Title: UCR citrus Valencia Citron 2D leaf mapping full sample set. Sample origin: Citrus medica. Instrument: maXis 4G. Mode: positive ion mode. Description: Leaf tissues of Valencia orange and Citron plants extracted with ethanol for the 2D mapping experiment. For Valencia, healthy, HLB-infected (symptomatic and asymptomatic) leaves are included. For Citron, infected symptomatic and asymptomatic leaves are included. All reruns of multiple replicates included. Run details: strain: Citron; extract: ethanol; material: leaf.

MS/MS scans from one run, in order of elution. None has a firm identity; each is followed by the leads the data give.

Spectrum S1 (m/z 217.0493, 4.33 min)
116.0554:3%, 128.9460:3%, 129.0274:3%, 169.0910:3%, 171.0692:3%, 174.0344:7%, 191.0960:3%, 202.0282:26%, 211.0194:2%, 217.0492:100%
Best ion formula, uncertain: C12H9O4+.

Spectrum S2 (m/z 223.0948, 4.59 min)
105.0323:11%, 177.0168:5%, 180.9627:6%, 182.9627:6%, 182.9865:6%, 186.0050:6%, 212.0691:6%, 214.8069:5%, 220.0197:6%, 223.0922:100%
Best ion formula, uncertain: C10H16NaO4+. This ion alone may not settle the call.

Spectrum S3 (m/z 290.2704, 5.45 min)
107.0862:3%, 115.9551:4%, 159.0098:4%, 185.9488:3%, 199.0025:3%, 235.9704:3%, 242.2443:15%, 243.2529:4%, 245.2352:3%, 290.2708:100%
Best ion formula, uncertain: C16H36NO3+. This scan alone may not settle the call.

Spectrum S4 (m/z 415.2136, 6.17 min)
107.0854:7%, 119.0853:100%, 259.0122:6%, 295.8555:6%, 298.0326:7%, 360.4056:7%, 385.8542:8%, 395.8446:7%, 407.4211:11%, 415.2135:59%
Best ion formula, uncertain: C24H31O6+.
Fragment ions: m/z 107.0854 C8H11+ | m/z 119.0853 C9H11+ | m/z 415.2135 C24H31O6+ precursor

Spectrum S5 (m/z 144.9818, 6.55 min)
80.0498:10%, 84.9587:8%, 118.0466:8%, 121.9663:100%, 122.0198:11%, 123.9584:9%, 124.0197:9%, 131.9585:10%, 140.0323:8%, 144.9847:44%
Reads as inorganic or metal-containing ion.

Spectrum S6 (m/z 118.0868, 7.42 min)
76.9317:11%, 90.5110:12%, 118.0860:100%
Best ion formula, uncertain: C5H12NO2+. This scan alone may not settle the call.

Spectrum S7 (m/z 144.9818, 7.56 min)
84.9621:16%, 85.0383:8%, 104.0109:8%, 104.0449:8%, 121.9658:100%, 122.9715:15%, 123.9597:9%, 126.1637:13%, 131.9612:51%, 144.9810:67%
Reads as inorganic or metal-containing ion.

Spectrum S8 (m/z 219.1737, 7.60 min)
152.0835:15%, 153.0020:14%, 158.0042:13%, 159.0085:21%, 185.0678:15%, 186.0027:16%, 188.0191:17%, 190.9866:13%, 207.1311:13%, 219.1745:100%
Best ion formula, uncertain: C15H23O+. This scan alone may not settle the call. Some main peaks are unassigned, so the spectrum may be mixed.

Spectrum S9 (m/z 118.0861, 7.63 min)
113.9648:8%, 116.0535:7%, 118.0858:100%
The ion is C5H12NO2+. This scan alone may not settle the call.

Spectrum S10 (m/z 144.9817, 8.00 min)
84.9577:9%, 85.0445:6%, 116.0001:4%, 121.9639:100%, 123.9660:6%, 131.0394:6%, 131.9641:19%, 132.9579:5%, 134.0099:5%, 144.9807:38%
Reads as inorganic or metal-containing ion.

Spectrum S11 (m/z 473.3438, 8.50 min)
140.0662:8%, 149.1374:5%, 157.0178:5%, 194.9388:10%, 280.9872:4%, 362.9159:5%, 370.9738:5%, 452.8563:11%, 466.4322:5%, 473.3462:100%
The ion is C24H50NaO7+. This ion alone may not settle the call.

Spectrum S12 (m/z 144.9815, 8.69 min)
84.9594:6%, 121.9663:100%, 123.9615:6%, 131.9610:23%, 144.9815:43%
Reads as inorganic or metal-containing ion.

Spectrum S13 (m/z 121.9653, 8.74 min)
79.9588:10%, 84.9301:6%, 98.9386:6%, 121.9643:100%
Reads as inorganic or metal-containing ion. This scan alone may not settle the call.

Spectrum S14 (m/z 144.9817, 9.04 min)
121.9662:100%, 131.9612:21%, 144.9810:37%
Reads as inorganic or metal-containing ion.

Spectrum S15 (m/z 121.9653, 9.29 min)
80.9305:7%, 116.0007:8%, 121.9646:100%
Reads as inorganic or metal-containing ion. This scan alone may not settle the call.
